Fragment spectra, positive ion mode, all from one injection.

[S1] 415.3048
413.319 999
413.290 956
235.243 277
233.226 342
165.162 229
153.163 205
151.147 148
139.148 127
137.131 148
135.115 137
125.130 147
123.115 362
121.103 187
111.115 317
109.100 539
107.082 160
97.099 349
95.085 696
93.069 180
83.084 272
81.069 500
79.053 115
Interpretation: Best ion formula, uncertain: C23H43O6+. Another ion of the same compound would help confirm this. RT 6.1 min.

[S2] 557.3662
557.365 999
555.359 8
554.353 6
413.254 23
317.283 7
315.304 8
261.256 7 C19H33+
259.241 22 C19H31+
256.234 14
255.231 39 C16H31O2+
245.224 6 C18H29+
227.200 6 C14H27O2+
171.137 8 C10H19O2+
163.144 6
133.088 6
124.081 8
119.086 13 C9H11+
109.099 8
105.070 7 C8H9+
95.087 16
89.059 17 C4H9O2+
79.053 7 C6H7+
Interpretation: Best ion formula, uncertain: C28H54NaO9+. This scan alone may not settle the call. (p = 0.55). RT 6.1 min.
Structure candidates for C28H54O9 [M+Na]+, most likely first: CCCCCCCCCCCCCCCC(=O)OCCOCCOCCOCCOCCOCC(=O)O (32%) | not listed (68%)

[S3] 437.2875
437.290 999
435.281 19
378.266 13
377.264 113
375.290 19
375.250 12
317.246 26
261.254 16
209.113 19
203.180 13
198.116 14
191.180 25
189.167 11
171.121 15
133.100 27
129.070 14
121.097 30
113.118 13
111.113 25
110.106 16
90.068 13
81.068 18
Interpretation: Mass differences fit C2H4O2 to 377.264, C6H8O6 to 261.254. Fragments with one fitting formula: 133.100 C10H13+. Formula: undetermined. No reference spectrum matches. RT 6.2 min.

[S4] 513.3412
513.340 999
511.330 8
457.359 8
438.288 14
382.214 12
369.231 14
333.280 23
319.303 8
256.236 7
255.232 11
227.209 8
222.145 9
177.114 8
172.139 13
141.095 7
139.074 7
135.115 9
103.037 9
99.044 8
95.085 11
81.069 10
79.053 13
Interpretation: Best ion formula, uncertain: C28H49O8+. The call may need more than this one scan. RT 6.2 min.

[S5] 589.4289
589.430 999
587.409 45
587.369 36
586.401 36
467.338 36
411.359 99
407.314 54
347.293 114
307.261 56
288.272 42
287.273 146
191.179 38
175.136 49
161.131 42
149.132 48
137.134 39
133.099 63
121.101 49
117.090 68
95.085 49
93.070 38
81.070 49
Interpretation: Fragments with one fitting formula: 149.132 C11H17+, 121.101 C9H13+, 95.085 C7H11+, 93.070 C7H9+. Formula: undetermined. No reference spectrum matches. RT 6.2 min.

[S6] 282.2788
282.278 999 precursor
266.256 57
265.252 221 C18H33O+ (loss of NH3)
247.241 204 C18H31+ (loss of H2O + NH3)
212.202 38
198.185 45 C12H24NO+ (loss of C6H12)
191.178 41
170.151 46
163.146 59
142.122 43 C8H16NO+
135.116 111 C10H15+
128.103 46
125.094 44
121.102 42
114.089 59
111.116 90 C8H15+
109.101 66 C8H13+
97.100 104 C7H13+
97.064 58 C6H9O+
95.084 92 C7H11+
93.068 38
83.085 85 C6H11+
Interpretation: Tentatively the lipid FA 18:1 amide (C18H35NO, [M+H]+). (p = 0.52). RT 6.3 min.

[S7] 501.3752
501.375 999 precursor
499.358 27
381.301 23
321.279 26
319.300 21
308.268 35
307.260 101
301.284 27
261.256 171 C19H33+
191.177 18
165.159 20
149.132 23 C11H17+
137.132 33 C10H17+
135.116 65 C10H15+
123.115 68
121.100 23 C9H13+
109.099 48
107.085 24 C8H11+
95.085 114 C7H11+
93.069 21 C7H9+
81.068 54
79.053 25 C6H7+
Interpretation: Tentatively 3,6,9,12,15,18-Hexaoxadotriacontan-1-ol, CCCCCCCCCCCCCCOCCOCCOCCOCCOCCOCCO or a related isomer (C26H54O7, [M+Na]+). Class: Organooxygen compounds. Another ion of the same compound would help confirm this. (p = 0.59). RT 6.3 min.

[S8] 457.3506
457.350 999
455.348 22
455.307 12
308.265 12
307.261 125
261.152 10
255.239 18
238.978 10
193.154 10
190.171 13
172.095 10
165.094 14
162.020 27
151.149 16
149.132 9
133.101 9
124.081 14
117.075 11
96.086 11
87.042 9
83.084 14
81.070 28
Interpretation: Best ion formula, uncertain: C24H50NaO6+. Another ion of the same compound would help confirm this. RT 6.3 min.

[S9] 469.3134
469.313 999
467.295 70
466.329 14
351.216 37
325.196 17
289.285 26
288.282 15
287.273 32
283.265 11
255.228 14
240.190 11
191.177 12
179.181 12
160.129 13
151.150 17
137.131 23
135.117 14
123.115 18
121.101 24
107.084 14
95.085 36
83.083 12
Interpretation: Fragments with one fitting formula: 95.085 C7H11+. Formula: undetermined. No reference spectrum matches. RT 6.3 min.

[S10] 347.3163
345.213 76
323.756 104
300.289 70
288.239 68
277.223 72
254.289 87
235.085 92
215.172 72
167.106 59
151.096 635 C6H15O4+
147.108 74
139.112 70
135.117 67 C10H15+
133.090 220
122.992 63
121.103 76
97.098 70
90.064 59
89.059 999
86.104 57
85.105 89
81.072 68
Interpretation: Best ion formula, uncertain: C20H43O4+. This scan alone may not settle the call. (p = 0.52). RT 6.4 min.
Structure candidates for C20H42O4 [M+H]+, most likely first: 2-[2-(2-tetradecoxyethoxy)ethoxy]ethanol, CCCCCCCCCCCCCCOCCOCCOCCO (32%) | not listed (68%)

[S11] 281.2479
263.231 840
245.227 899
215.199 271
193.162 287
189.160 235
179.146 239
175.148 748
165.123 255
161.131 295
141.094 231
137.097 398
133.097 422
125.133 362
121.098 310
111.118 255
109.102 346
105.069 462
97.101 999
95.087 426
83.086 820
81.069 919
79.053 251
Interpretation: Ion formula C18H33O2+; adduct and structure open. This scan alone may not settle the call. RT 6.4 min.

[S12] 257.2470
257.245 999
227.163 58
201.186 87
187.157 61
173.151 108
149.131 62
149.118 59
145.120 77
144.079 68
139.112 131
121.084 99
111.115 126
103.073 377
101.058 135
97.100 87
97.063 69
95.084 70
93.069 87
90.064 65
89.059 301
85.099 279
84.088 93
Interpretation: Ion formula C16H33O2+; adduct and structure open. RT 6.8 min.

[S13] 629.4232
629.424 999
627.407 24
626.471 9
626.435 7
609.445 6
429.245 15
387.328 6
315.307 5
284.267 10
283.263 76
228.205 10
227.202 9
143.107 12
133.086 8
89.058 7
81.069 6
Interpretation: Ion formula C32H62NaO10+; adduct and structure open. This scan alone may not settle the call. RT 6.8 min.

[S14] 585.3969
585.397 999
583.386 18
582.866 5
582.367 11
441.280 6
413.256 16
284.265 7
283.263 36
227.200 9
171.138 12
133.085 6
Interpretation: Ion formula C30H58NaO9+; adduct and structure open. This scan alone may not settle the call. RT 6.8 min.

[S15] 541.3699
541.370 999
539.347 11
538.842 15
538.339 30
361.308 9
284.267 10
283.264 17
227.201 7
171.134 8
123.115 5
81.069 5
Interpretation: Ion formula C28H54NaO8+; adduct and structure open. This scan alone may not settle the call. RT 6.9 min.

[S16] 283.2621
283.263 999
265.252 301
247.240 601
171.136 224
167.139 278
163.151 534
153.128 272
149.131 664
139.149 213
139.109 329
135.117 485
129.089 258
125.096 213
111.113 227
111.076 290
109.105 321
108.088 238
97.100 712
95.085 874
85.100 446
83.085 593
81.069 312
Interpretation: Mass differences fit 2 H2O to 247.240. Fragments with one fitting formula: 97.100 C7H13+, 95.085 C7H11+, 83.085 C6H11+. Formula: undetermined. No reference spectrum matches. RT 6.9 min.

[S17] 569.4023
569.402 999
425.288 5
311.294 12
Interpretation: Ion formula C30H58NaO8+; adduct and structure open. Another ion of the same compound would help confirm this. RT 7.4 min.

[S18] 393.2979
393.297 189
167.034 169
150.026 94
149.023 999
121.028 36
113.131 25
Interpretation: Ion C22H42NaO4+, likely [M+Na]+ of C22H42O4; structure open. RT 7.6 min.

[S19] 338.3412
338.341 999 precursor
322.318 75
321.315 304
304.304 41
303.303 129 C22H39+ (loss of H2O + NH3)
170.153 43 C10H20NO+
149.131 40 C11H17+
142.122 57 C8H16NO+
135.116 63 C10H15+
128.105 66 C7H14NO+
125.130 56
114.090 48 C6H12NO+
111.115 81
109.100 45 C8H13+
100.075 69 C5H10NO+
97.100 190 C7H13+
97.062 47
95.084 81
93.070 45 C7H9+
86.059 45 C4H8NO+
85.101 44 C6H13+
83.085 136 C6H11+
Interpretation: Ion formula C22H44NO+; adduct and structure open. Class: Fatty Acyls. (p = 1.00). RT 7.7 min.

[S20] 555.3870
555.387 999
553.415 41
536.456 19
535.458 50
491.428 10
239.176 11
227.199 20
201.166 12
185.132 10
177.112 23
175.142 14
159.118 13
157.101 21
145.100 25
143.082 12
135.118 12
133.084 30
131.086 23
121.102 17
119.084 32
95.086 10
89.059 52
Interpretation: Fragments with one fitting formula: 157.101 C12H13+, 145.100 C11H13+, 89.059 C4H9O2+. Formula: undetermined. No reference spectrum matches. RT 7.7 min.

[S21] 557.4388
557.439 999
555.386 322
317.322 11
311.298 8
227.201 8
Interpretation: Best ion formula, uncertain: C30H62NaO7+. Another ion of the same compound would help confirm this. RT 7.7 min.

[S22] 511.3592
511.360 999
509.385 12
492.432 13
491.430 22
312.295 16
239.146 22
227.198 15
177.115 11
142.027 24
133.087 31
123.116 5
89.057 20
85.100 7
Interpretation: Best ion formula, uncertain: C27H52NaO7+. Another ion of the same compound would help confirm this. RT 7.7 min.

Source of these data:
Organism: Homo sapiens
MS platform: maXis
This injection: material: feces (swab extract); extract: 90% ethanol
Dataset: AMG 500 09202016
